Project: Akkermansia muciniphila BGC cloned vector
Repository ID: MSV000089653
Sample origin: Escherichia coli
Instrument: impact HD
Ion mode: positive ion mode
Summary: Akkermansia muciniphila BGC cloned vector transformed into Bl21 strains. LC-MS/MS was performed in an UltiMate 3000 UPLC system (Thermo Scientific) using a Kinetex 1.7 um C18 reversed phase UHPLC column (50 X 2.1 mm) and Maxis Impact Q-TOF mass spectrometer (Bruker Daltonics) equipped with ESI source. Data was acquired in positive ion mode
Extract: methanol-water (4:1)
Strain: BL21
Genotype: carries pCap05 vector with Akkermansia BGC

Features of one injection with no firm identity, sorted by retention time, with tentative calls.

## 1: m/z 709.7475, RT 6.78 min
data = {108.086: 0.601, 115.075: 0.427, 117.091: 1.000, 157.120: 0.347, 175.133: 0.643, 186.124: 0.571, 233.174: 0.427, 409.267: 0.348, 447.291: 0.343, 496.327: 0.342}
By mass alone: 117.091 C6H13O2+. No confident formula. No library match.

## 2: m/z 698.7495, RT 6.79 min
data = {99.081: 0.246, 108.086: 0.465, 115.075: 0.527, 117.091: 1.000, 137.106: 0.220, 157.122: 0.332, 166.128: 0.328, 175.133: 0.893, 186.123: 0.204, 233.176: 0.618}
By mass alone: 117.091 C6H13O2+, 99.081 C6H11O+. No confident formula. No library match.

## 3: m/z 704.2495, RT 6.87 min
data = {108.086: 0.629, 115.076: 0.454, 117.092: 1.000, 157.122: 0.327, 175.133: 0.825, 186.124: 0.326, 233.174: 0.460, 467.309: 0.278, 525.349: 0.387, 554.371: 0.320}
By mass alone: 117.092 C6H13O2+, 115.076 C6H11O2+. No confident formula. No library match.

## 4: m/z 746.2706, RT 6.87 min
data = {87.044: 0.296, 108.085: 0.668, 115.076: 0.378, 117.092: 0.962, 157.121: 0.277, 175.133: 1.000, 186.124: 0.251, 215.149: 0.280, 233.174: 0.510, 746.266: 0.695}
By mass alone: 117.092 C6H13O2+, 115.076 C6H11O2+, 87.044 C4H7O2+. No confident formula. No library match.

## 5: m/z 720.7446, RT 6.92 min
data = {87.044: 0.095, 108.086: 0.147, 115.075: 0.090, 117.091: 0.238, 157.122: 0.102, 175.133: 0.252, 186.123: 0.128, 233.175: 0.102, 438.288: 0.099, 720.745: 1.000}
By mass alone: 117.091 C6H13O2+, 87.044 C4H7O2+. No confident formula. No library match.

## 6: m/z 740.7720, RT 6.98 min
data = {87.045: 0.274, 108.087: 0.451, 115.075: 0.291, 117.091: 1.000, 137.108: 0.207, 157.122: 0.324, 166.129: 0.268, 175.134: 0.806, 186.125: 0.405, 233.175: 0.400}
By mass alone: 137.108 C8H13N2+, 87.045 C4H7O2+. No confident formula. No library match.

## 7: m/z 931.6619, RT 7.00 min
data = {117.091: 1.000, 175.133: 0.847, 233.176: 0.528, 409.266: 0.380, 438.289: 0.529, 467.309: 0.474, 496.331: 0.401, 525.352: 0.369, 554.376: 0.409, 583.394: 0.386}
By mass alone: 117.091 C6H13O2+. No confident formula. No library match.

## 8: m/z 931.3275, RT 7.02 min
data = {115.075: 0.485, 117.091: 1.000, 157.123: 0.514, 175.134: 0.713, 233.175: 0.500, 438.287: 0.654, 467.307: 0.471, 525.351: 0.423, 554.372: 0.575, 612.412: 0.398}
By mass alone: 157.123 C9H17O2+, 117.091 C6H13O2+. No confident formula. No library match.

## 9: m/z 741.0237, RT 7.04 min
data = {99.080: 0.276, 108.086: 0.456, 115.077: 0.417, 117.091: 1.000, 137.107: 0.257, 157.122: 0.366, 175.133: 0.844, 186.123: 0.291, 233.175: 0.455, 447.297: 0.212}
By mass alone: 137.107 C8H13N2+, 117.091 C6H13O2+. No confident formula. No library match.

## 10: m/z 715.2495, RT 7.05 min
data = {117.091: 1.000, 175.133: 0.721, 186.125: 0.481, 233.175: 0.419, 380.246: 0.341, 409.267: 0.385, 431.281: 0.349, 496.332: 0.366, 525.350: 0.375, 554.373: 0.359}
By mass alone: 117.091 C6H13O2+. No confident formula. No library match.

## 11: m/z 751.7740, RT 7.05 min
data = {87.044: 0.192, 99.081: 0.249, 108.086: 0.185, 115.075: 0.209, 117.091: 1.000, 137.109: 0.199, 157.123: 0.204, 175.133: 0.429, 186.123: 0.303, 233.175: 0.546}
By mass alone: 157.123 C9H17O2+, 117.091 C6H13O2+, 99.081 C6H11O+, 87.044 C4H7O2+. No confident formula. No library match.

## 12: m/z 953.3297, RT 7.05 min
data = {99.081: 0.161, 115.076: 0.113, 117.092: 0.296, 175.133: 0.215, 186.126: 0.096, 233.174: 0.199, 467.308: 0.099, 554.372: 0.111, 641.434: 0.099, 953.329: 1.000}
By mass alone: 117.092 C6H13O2+, 115.076 C6H11O2+, 99.081 C6H11O+. No confident formula. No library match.

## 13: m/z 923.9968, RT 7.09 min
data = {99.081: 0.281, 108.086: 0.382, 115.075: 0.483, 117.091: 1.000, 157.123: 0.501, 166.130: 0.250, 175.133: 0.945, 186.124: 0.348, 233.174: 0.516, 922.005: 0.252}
By mass alone: 157.123 C9H17O2+, 115.075 C6H11O2+, 99.081 C6H11O+. No confident formula. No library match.

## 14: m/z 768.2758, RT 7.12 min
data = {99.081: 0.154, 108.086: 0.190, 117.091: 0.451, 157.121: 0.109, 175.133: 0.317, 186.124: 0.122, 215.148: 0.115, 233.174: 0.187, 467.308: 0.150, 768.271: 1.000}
By mass alone: 99.081 C6H11O+. No confident formula. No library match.

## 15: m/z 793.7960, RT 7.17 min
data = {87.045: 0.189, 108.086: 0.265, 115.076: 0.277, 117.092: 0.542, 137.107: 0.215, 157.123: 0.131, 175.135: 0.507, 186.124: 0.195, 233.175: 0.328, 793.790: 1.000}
By mass alone: 157.123 C9H17O2+, 137.107 C8H13N2+, 117.092 C6H13O2+, 115.076 C6H11O2+, 87.045 C4H7O2+. No confident formula. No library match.

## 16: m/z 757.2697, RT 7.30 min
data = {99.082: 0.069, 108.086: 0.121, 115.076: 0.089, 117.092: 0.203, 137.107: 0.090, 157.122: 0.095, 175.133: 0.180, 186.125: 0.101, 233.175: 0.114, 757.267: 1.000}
By mass alone: 137.107 C8H13N2+, 117.092 C6H13O2+, 115.076 C6H11O2+. No confident formula. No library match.

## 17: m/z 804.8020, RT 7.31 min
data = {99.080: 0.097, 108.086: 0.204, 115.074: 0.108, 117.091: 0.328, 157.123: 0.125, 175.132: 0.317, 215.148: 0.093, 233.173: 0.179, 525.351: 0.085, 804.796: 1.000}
By mass alone: 157.123 C9H17O2+. No confident formula. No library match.

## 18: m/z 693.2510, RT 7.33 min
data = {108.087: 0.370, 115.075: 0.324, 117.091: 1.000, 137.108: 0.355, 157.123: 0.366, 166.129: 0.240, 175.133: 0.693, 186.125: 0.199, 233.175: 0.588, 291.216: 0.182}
By mass alone: 157.123 C9H17O2+, 137.108 C8H13N2+, 117.091 C6H13O2+. No confident formula. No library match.

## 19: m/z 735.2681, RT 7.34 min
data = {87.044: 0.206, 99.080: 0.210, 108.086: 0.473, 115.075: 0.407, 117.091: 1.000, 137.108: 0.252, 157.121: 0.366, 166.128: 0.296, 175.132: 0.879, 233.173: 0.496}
By mass alone: 137.108 C8H13N2+, 87.044 C4H7O2+. No confident formula. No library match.

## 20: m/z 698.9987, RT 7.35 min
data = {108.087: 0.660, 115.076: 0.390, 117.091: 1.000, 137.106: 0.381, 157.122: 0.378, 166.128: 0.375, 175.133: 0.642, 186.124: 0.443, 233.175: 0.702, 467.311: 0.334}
By mass alone: 115.076 C6H11O2+. No confident formula. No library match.

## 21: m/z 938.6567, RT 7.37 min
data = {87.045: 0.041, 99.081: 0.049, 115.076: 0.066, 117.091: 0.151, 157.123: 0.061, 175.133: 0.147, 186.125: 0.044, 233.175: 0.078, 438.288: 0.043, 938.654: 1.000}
By mass alone: 157.123 C9H17O2+, 115.076 C6H11O2+, 99.081 C6H11O+, 87.045 C4H7O2+. No confident formula. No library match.

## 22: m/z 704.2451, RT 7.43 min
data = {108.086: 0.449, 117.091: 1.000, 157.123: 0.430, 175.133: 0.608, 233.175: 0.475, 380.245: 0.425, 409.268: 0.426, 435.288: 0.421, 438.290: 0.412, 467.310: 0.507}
By mass alone: 157.123 C9H17O2+, 117.091 C6H13O2+. No confident formula. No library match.

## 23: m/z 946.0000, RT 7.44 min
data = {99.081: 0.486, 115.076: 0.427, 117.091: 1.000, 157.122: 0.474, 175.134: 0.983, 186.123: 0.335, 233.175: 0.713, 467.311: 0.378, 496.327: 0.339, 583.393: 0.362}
By mass alone: 115.076 C6H11O2+, 99.081 C6H11O+. No confident formula. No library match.

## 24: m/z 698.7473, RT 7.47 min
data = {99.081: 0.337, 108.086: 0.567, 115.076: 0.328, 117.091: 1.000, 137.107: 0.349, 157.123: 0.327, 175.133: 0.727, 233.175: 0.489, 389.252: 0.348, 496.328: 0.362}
By mass alone: 157.123 C9H17O2+, 137.107 C8H13N2+, 115.076 C6H11O2+, 99.081 C6H11O+. No confident formula. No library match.

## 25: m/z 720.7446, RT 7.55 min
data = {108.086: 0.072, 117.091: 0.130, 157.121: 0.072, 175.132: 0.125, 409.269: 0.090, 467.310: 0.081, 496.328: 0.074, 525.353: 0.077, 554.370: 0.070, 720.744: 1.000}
By mass alone: 117.091 C6H13O2+. No confident formula. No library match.

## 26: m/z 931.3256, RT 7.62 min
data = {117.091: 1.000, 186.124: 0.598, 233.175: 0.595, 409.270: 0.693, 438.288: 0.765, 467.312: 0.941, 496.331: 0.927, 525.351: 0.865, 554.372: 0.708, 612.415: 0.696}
By mass alone: 117.091 C6H13O2+. No confident formula. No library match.

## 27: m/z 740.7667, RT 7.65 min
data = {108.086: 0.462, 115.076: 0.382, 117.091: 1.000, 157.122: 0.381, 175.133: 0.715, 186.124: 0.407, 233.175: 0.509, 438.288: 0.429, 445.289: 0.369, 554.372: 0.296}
By mass alone: 117.091 C6H13O2+, 115.076 C6H11O2+. No confident formula. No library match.

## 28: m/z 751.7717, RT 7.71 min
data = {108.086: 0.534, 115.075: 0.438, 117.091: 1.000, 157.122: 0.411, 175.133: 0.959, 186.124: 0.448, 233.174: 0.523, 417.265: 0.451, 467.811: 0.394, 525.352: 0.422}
By mass alone: 117.091 C6H13O2+. No confident formula. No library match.

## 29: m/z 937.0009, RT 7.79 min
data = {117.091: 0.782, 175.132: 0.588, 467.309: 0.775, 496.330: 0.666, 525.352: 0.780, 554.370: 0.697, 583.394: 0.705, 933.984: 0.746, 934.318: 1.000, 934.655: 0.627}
No confident formula. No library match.

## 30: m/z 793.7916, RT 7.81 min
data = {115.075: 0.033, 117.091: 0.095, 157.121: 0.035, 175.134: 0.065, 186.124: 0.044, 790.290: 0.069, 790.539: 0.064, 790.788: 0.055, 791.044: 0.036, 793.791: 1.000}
By mass alone: 117.091 C6H13O2+. No confident formula. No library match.
